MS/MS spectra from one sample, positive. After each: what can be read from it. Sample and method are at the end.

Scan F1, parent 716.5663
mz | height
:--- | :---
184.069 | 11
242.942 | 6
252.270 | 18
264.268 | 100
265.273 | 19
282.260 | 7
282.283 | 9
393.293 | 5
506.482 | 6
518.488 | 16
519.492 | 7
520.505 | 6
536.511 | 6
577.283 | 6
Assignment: Likely the lipid HexCer 34:1;O3 (C40H77NO9, [M+H]+). This scan alone may not settle the call. (p = 0.89). Eluted at 8.4 min.
Peak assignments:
520.505 C34H66NO2+
518.488 C34H64NO2+
264.268 C18H34N+
252.270 C17H34N+

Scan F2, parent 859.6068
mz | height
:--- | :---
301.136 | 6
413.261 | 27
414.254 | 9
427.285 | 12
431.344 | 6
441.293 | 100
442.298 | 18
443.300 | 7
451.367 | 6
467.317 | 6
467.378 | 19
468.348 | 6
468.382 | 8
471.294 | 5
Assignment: Composition C52H84NaO8+; not identified further. This scan alone may not settle the call. (p = 0.97). Eluted at 8.4 min.
Peak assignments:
441.293 C26H42NaO4+
Structure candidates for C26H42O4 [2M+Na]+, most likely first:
Diisononyl phthalate, CC(C)CCCCCCOC(=O)c1ccccc1C(=O)OCCCCCCC(C)C 30%
Bis(3,5,5-trimethylhexyl) phthalate, CC(CCOC(=O)c1ccccc1C(=O)OCCC(C)CC(C)(C)C)CC(C)(C)C 10%
Dinonyl phthalate, CCCCCCCCCOC(=O)c1ccccc1C(=O)OCCCCCCCCC 9%
bis(2,4-dimethylheptyl) benzene-1,2-dicarboxylate, CCCC(C)CC(C)COC(=O)c1ccccc1C(=O)OCC(C)CC(C)CCC 7%
bis(2,6-dimethylheptyl) benzene-1,2-dicarboxylate, CC(C)CCCC(C)COC(=O)c1ccccc1C(=O)OCC(C)CCCC(C)C 3%
not listed 41%

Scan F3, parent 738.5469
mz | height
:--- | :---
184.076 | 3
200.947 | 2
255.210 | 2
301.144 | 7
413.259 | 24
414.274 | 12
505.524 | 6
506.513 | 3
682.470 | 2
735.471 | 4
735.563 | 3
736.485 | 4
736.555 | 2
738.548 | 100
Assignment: Best ion formula, uncertain: C42H77NO7P+. This scan alone may not settle the call. Eluted at 8.5 min.

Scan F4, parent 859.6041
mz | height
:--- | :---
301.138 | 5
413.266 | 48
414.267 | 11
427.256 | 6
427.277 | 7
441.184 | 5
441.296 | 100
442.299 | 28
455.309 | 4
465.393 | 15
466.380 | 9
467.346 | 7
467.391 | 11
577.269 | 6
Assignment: Composition C52H84NaO8+; not identified further. This scan alone may not settle the call. (p = 0.97). Eluted at 8.5 min.
Peak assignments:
467.391 C32H51O2+
467.346 C29H48NaO3+
455.309 C27H44NaO4+
427.277 C25H40NaO4+
301.138 C16H22NaO4+

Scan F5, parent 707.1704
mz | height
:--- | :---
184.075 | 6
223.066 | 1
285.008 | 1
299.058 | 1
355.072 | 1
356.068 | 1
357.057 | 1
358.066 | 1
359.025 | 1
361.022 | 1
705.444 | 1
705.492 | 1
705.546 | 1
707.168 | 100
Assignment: Likely siloxane background ion. This scan alone may not settle the call. (p = 0.93). Eluted at 8.5 min.

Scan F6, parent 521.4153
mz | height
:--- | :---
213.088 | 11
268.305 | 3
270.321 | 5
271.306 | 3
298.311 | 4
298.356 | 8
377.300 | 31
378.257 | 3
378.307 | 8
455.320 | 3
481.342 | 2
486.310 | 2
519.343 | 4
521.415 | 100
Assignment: Candidate ion formulas, none certain: C27H57N2O7+, score 0.12. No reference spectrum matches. Eluted at 8.7 min.

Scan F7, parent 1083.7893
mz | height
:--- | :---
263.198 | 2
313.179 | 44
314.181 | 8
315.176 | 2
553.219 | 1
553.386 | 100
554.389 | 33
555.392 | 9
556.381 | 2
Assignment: Composition C60H116NaO10S2+; not identified further. Another ion of the same compound would help confirm this. Much of the strong signal is not assigned to this ion. Eluted at 8.9 min.

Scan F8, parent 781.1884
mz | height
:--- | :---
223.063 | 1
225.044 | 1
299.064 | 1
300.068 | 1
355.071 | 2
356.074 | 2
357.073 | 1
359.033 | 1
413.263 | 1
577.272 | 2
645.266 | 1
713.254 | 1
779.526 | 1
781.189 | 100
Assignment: Likely siloxane background ion. This scan alone may not settle the call. (p = 0.93). Eluted at 8.9 min.

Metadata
Source given for the study: animalia
MS platform: maXis
Preparation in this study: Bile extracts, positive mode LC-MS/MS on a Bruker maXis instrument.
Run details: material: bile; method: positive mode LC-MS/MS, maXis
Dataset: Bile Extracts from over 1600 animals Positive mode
